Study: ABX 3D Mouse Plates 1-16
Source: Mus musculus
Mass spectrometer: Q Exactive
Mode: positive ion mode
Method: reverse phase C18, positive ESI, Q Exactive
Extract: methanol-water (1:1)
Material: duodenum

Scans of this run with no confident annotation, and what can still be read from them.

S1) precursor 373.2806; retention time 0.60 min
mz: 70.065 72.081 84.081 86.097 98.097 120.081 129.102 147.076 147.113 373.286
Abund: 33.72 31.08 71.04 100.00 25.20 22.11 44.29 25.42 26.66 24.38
ion: [C4H8N+] [C4H10N+] [C5H10N+] [C5H12N+] [C6H12N+] [C8H10N+] - [C5H11N2O3+] [C6H15N2O2+] -
-> Likely formula C18H36N4O4 ([M+H]+, ion C18H37N4O4+). This scan alone may not settle the call.

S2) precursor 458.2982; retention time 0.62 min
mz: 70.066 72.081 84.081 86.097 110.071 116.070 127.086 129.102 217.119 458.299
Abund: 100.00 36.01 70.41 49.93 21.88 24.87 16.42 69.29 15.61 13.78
ion: [C4H8N+] [C4H10N+] [C5H10N+] [C5H12N+] [C5H8N3+] [C5H10NO2+] [C6H11N2O+] - [C9H17N2O4+] [precursor]
-> Best ion formula, uncertain: C21H40N5O6+. This scan alone may not settle the call.

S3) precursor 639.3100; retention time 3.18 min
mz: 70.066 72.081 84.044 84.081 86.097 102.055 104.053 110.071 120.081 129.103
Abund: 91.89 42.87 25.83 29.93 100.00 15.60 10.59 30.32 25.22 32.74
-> Small ions: 120.081 C8H10N+, 110.071 C5H8N3+, 102.055 C4H8NO2+, 86.097 C5H12N+, 84.081 C5H10N+, 84.044 C4H6NO+, 72.081 C4H10N+, 70.066 C4H8N+. Possible markers: 120.081 (phenylalanine immonium), 110.071 (histidine immonium), 86.097 (leucine or isoleucine immonium).

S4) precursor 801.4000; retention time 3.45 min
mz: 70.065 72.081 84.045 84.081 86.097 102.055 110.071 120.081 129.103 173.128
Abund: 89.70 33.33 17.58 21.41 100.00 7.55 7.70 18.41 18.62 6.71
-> Small ions: 120.081 C8H10N+, 110.071 C5H8N3+, 102.055 C4H8NO2+, 86.097 C5H12N+, 84.081 C5H10N+, 84.045 C4H6NO+, 72.081 C4H10N+, 70.065 C4H8N+. Possible markers: 120.081 (phenylalanine immonium), 86.097 (leucine or isoleucine immonium), 84.081 (lysine or pipecolate immonium).

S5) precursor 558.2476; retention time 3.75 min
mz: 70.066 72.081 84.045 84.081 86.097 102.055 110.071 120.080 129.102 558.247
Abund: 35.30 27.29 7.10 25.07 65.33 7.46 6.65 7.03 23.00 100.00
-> Small ions: 120.080 C8H10N+, 110.071 C5H8N3+, 102.055 C4H8NO2+, 86.097 C5H12N+, 84.081 C5H10N+, 84.045 C4H6NO+, 72.081 C4H10N+, 70.066 C4H8N+. Possible markers: 86.097 (leucine or isoleucine immonium), 84.081 (lysine or pipecolate immonium), 70.066 (proline immonium).

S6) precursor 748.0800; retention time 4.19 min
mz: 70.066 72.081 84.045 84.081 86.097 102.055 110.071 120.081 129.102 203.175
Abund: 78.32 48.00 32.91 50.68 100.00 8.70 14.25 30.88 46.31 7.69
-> Small ions: 120.081 C8H10N+, 110.071 C5H8N3+, 102.055 C4H8NO2+, 86.097 C5H12N+, 84.081 C5H10N+, 84.045 C4H6NO+, 72.081 C4H10N+, 70.066 C4H8N+. Possible markers: 120.081 (phenylalanine immonium), 86.097 (leucine or isoleucine immonium), 84.081 (lysine or pipecolate immonium).

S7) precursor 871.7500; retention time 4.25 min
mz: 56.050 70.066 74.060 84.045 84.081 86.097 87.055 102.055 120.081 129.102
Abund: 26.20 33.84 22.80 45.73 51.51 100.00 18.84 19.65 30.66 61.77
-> Small ions: 120.081 C8H10N+, 102.055 C4H8NO2+, 87.055 C3H7N2O+, 86.097 C5H12N+, 84.081 C5H10N+, 84.045 C4H6NO+, 74.060 C3H8NO+, 70.066 C4H8N+, 56.050 C3H6N+. Possible markers: 120.081 (phenylalanine immonium), 86.097 (leucine or isoleucine immonium), 84.081 (lysine or pipecolate immonium).

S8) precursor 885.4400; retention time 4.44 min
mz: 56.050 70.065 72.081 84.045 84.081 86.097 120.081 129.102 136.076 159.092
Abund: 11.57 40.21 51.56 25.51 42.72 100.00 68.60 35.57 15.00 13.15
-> Small ions: 159.092 C10H11N2+, 136.076 C8H10NO+, 120.081 C8H10N+, 86.097 C5H12N+, 84.081 C5H10N+, 84.045 C4H6NO+, 72.081 C4H10N+, 70.065 C4H8N+, 56.050 C3H6N+. Possible markers: 136.076 (tyrosine immonium), 120.081 (phenylalanine immonium), 86.097 (leucine or isoleucine immonium).
